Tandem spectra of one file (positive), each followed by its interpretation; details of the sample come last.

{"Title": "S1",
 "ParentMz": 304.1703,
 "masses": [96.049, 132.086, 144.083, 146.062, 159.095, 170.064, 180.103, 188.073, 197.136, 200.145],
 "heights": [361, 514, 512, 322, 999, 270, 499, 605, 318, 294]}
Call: Tentative formulas, best first: C13H26N3O3S+ (score 0.38, explains 79%). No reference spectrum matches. Retention 191 s.

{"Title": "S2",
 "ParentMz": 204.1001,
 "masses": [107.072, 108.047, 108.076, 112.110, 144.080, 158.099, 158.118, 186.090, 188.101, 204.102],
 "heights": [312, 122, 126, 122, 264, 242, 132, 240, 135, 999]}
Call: Best ion formula, uncertain: C12H14NO2+. Retention 50 s.

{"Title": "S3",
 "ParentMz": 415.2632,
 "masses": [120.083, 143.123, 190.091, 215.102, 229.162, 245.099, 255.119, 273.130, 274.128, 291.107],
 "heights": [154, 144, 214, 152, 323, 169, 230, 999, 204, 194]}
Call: No formula scored well. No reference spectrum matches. Retention 253 s.

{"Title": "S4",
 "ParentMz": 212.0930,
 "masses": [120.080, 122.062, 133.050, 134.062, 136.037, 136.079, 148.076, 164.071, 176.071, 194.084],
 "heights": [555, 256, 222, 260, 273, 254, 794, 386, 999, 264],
 "ann": ["C8H10N+", "C7H8NO+", "C5H9O4+", "C8H8NO+", "", "", "C9H10NO+", "C9H10NO2+", "C10H10NO2+", ""]}
Call: Best ion formula, uncertain: C10H14NO4+. Retention 56 s.

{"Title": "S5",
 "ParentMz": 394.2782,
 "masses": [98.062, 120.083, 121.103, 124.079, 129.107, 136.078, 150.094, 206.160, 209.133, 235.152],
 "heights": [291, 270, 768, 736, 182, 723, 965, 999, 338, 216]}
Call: Small ions: 121.103 C9H13+. No formula scored well. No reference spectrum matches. Retention 231 s.

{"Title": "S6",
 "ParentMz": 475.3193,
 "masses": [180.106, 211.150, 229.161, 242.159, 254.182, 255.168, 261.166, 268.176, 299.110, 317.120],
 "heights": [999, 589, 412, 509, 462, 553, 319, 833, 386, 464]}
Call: Tentative formulas, best first: C24H47N2O5S+ (score 0.17, explains 86%). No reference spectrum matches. Retention 285 s.

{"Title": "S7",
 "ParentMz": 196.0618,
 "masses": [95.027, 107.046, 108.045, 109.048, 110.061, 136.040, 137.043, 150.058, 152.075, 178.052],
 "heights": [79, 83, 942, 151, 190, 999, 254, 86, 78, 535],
 "ann": ["", "", "C6H6NO+", "", "C6H8NO+", "C7H6NO2+", "", "", "", "C9H8NO3+"]}
Call: Likely N-Acetyl Mesalazine, CC(=O)Nc1ccc(O)c(C(=O)O)c1 (C9H9NO4, [M+H]+). This scan alone may not settle the call. Retention 103 s.
Possible structures for C9H9NO4 [M+H]+ (probability): N-Acetyl Mesalazine, CC(=O)Nc1ccc(O)c(C(=O)O)c1 86%; not listed 14%

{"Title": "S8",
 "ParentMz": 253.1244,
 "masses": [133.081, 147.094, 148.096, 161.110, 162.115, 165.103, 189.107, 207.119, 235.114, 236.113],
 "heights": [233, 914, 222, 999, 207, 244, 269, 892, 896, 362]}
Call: Neutral losses: H2O to 235.114, CH2O2 to 207.119, CH2O2 + H2O to 189.107. No formula scored well. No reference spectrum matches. Retention 237 s.

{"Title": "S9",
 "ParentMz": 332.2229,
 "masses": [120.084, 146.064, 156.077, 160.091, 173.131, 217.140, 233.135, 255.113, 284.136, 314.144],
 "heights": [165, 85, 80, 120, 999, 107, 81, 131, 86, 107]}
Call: No formula scored well. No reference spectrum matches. Retention 226 s.

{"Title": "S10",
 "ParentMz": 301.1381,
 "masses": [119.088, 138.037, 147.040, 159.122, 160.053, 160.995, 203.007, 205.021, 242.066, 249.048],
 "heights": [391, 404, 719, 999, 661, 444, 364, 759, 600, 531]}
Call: Neutral losses: C3H9N to 242.066. No formula scored well. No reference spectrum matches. Retention 252 s.

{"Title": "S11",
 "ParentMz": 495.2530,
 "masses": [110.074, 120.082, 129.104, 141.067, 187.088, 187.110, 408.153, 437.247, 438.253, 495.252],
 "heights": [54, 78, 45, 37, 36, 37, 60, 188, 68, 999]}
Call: Small ions: 129.104 C6H13N2O+. No formula scored well. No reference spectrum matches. Retention 238 s.

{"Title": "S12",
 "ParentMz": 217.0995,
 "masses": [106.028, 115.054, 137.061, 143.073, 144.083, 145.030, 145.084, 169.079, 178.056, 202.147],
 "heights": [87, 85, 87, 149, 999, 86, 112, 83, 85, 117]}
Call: Tentative formulas, best first: C12H13N2O2+ (score 0.14, explains 43%). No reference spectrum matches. Retention 144 s.

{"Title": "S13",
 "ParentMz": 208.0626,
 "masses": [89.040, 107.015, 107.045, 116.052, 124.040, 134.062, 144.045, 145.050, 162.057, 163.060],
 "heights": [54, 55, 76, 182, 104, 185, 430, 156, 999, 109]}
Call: Neutral losses: CH2O2 to 162.057, CH2O2 + H2O to 144.045, C2H2O3 to 134.062. Tentative formulas, best first: C10H10NO4+ (score 0.41, explains 53%). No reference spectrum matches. Retention 157 s.

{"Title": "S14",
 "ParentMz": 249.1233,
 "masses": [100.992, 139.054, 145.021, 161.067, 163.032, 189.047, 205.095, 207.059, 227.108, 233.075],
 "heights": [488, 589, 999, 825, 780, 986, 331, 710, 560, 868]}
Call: No formula scored well. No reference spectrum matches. Retention 229 s.

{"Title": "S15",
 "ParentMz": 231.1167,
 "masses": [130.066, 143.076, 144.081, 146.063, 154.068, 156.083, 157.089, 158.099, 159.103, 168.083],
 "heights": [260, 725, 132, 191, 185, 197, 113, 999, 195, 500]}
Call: Tentative formulas, best first: C10H19N2O2S+ (score 0.38, explains 74%). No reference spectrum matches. Retention 191 s.

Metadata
Sample origin: Homo sapiens
MS platform: maXis
Study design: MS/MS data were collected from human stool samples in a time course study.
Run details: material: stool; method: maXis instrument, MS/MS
Title: Human Stool Study from Human Stool
